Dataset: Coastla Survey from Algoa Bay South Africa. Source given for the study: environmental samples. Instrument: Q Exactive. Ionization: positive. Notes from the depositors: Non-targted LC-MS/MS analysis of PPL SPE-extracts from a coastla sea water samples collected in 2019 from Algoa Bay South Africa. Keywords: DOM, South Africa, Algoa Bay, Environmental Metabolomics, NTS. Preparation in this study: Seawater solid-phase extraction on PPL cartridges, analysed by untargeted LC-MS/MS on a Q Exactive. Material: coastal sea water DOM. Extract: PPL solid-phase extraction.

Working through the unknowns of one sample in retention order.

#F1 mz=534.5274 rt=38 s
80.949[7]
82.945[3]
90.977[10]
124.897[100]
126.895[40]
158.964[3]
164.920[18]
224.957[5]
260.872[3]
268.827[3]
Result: Reads as inorganic or metal-containing ion. Confidence 0.65.

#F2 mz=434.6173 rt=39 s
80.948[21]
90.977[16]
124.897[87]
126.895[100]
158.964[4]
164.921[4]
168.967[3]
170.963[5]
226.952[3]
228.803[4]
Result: Reads as inorganic or metal-containing ion. Confidence 0.80.

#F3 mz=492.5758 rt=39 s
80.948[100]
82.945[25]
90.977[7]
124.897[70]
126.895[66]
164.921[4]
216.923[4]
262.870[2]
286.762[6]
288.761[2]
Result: Reads as inorganic or metal-containing ion. Confidence 0.80.

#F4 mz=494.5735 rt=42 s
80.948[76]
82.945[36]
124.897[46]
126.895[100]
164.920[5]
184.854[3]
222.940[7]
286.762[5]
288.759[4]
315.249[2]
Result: Reads as inorganic or metal-containing ion. Confidence 0.80.

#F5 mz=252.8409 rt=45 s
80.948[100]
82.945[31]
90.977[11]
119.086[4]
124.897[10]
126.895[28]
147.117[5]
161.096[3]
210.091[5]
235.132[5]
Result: Reads as inorganic or metal-containing ion. Confidence 0.80.

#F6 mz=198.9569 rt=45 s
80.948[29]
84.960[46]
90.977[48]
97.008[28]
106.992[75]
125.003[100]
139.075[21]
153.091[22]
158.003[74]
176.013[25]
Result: Not annotated.

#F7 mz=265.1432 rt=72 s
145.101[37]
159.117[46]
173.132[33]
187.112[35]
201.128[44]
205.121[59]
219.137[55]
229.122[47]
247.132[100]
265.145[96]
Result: [M+H]+ of C15H20O4; best candidate, uncertain: CC(C(=O)O)=C1CCC2(C)CCC(=O)C(C)C2C1=O. Confidence 0.52.
Peak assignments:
- 145.101 C11H13+
- 159.117 C12H15+
- 173.132 C13H17+ (loss of C2H4O4)
- 187.112 C13H15O+ (loss of C2H6O3)
- 201.128 C14H17O+ (loss of CH2O2 + H2O)
- 229.122 C15H17O2+ (loss of 2 H2O)
- 265.145 C15H21O4+ precursor
Possible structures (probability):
- 0.52 CC(C(=O)O)=C1CCC2(C)CCC(=O)C(C)C2C1=O as [M+H]+
- 0.10 artemisinin, CC1CCC2C(C)C(=O)OC3OC4(C)CCC1C32OO4 as [M+H-H2O]+
- 0.38 other

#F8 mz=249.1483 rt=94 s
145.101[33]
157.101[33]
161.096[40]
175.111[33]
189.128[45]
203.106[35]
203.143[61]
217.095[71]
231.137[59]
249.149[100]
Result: Likely formula C15H20O3 ([M+H]+, ion C15H21O3+). Confidence 0.82.
Peak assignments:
- 145.101 C11H13+
- 157.101 C12H13+ (loss of C3H8O3)
- 161.096 C11H13O+ (loss of C4H8O2)
- 175.111 C12H15O+ (loss of C3H6O2)
- 189.128 C13H17O+ (loss of C2H4O2)
- 203.106 C13H15O2+ (loss of C2H6O)
- 203.143 C14H19O+ (loss of CH2O2)
- 249.149 C15H21O3+ precursor

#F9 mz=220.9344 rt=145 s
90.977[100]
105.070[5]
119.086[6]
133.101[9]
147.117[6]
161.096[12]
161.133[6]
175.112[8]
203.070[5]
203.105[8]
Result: Unassigned.

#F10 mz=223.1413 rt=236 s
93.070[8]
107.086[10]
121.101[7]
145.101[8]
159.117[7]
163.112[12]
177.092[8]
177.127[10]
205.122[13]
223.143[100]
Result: No confident match or formula.

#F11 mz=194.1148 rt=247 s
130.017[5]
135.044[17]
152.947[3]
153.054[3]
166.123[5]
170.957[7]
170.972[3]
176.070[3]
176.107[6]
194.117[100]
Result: Ion formula C9H17NNaO2+; adduct and structure open. This ion alone may not settle the call.

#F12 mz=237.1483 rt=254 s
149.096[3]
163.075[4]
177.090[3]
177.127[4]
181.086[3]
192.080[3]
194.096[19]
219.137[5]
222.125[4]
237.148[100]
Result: Likely formula C14H20O3 ([M+H]+, ion C14H21O3+). Confidence 0.77.
Peak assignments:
- 149.096 C10H13O+ (loss of C4H8O2)
- 163.075 C10H11O2+ (loss of C4H10O)
- 177.127 C12H17O+ (loss of C2H4O2)
- 181.086 C10H13O3+ (loss of C4H8)
- 222.125 C13H18O3+•
- 237.148 C14H21O3+ precursor

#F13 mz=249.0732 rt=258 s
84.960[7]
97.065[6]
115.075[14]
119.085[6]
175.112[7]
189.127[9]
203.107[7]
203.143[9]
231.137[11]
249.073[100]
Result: Ion formula C11H14NaO5+; adduct and structure open. This ion alone may not settle the call.

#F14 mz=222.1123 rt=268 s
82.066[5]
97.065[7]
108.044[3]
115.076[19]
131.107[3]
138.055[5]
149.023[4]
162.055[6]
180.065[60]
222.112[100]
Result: Likely formula C12H15NO3 ([M+H]+, ion C12H16NO3+). Confidence 0.89.
Peak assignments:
- 82.066 C5H8N+
- 97.065 C6H9O+
- 108.044 C6H6NO+
- 115.076 C6H11O2+
- 138.055 C7H8NO2+ (loss of C5H8O)
- 149.023 C8H5O3+ (loss of C4H11N)
- 162.055 C9H8NO2+ (loss of C3H8O)
- 180.065 C9H10NO3+ (loss of C3H6)
- 222.112 C12H16NO3+ precursor

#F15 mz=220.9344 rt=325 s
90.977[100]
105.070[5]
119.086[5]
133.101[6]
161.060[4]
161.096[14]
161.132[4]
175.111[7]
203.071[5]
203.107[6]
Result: Unknown.

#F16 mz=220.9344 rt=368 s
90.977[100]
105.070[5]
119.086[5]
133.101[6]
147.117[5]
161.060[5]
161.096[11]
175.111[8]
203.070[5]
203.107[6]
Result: No annotation.

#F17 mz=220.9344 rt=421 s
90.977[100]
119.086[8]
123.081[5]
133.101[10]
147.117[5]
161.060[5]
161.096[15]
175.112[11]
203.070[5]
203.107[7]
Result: Unknown.

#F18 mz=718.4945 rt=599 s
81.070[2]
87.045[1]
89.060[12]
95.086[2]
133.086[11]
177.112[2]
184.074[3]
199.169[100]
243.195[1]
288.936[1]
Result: [M+NH4]+ of C34H68O14; best candidate, uncertain: CCCCCCCCCC(=O)OCCOCCOCCOCCOCCOCCOCCOCCOCCOCCOCCOCCO. Likely class: Fatty Acyls. Confidence 0.61.
Peak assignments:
- 89.060 C4H9O2+
- 133.086 C6H13O3+
- 199.169 C12H23O2+
Possible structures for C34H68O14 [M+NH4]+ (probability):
- 0.61 CCCCCCCCCC(=O)OCCOCCOCCOCCOCCOCCOCCOCCOCCOCCOCCOCCO
- 0.39 other

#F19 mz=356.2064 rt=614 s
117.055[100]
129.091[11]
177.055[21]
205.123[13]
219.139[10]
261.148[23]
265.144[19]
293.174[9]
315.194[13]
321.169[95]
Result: Likely formula C18H26O6 ([M+NH4]+, ion C18H30NO6+). Confidence 0.86.
Peak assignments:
- 117.055 C5H9O3+
- 129.091 C7H13O2+
- 177.055 C10H9O3+
- 205.123 C13H17O2+
- 219.139 C14H19O2+
- 261.148 C16H21O3+ (loss of C2H9NO3)
- 265.144 C15H21O4+ (loss of C3H9NO2)

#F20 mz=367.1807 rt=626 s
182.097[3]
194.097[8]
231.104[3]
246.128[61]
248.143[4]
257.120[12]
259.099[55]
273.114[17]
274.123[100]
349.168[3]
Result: Likely formula C25H22N2O ([M+H]+, ion C25H23N2O+). Confidence 0.73.
Peak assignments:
- 194.097 C14H12N+
- 246.128 C18H16N+
- 257.120 C19H15N+•
- 259.099 C18H13NO+•
- 274.123 C19H16NO+ (loss of C6H7N)

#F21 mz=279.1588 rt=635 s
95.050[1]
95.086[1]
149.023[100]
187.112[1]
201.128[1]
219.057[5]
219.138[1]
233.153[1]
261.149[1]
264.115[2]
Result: Likely Dibutyl phthalate, CCCCOC(=O)c1ccccc1C(=O)OCCCC or a close isomer (C16H22O4, [M+H]+). Likely class: Benzene and substituted derivatives. Confidence 0.79.
Peak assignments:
- 149.023 C8H5O3+
Possible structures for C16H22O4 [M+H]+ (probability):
- 0.79 Dibutyl phthalate, CCCCOC(=O)c1ccccc1C(=O)OCCCC
- 0.06 Diisobutyl phthalate, CC(C)COC(=O)c1ccccc1C(=O)OCC(C)C
- 0.15 other

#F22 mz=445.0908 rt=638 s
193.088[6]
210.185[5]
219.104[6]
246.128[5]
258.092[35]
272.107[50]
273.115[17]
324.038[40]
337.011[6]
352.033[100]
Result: Likely formula C25H21BrN2O ([M+H]+, ion C25H22BrN2O+).

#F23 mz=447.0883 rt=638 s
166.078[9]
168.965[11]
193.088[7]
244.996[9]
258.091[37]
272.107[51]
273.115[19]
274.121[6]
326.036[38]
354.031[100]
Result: Best ion formula, uncertain: C25H22BrN2O+. The selected precursor is its M+2 isotope peak.

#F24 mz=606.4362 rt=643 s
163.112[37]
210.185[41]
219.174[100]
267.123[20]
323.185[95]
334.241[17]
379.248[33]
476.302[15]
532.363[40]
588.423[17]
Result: Likely formula C35H59NO7 ([M+H]+, ion C35H60NO7+). Confidence 0.79.
Peak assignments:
- 163.112 C11H15O+
- 210.185 C13H24NO+
- 219.174 C15H23O+
- 267.123 C14H19O5+
- 323.185 C18H27O5+
- 476.302 C27H42NO6+

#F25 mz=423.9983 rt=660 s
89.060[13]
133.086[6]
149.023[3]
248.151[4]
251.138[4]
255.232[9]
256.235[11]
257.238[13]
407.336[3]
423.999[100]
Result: Small ions: 149.023 C8H5O3+, 133.086 C6H13O3+, 89.060 C4H9O2+.

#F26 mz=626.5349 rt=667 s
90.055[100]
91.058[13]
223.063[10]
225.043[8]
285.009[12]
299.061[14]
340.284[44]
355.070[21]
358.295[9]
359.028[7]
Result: Likely formula C37H71NO6 ([M+H]+, ion C37H72NO6+).

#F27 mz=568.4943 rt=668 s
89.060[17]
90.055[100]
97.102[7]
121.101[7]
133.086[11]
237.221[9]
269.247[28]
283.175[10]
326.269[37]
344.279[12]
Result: Likely formula C34H65NO5 ([M+H]+, ion C34H66NO5+). Likely class: Carboxylic acids and derivatives. Confidence 0.97.
Peak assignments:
- 90.055 C3H8NO2+
- 97.102 C7H13+
- 121.101 C9H13+
- 237.221 C16H29O+
- 269.247 C17H33O2+
- 344.279 C19H38NO4+
Possible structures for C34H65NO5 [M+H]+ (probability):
- 0.08 COC(=O)CNC(=O)CC(CCCCCCCCCCC(C)C)OC(=O)CCCCCCCCCCCC(C)C (in silico)
- 0.07 CCCCCCCCCCCCCC(CC(=O)NCC(=O)OC)OC(=O)CCCCCCCCCCCC(C)C (in silico)
- 0.85 other

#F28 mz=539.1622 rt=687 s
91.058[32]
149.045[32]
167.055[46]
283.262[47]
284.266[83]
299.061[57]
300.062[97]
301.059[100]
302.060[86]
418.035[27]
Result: Small ions: 149.045 C5H9O5+.

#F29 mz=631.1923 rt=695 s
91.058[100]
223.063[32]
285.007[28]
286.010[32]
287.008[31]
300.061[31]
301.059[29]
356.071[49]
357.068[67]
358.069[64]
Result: Unknown.

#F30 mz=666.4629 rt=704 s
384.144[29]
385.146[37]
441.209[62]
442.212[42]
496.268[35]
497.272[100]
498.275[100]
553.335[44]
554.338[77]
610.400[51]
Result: No annotation.
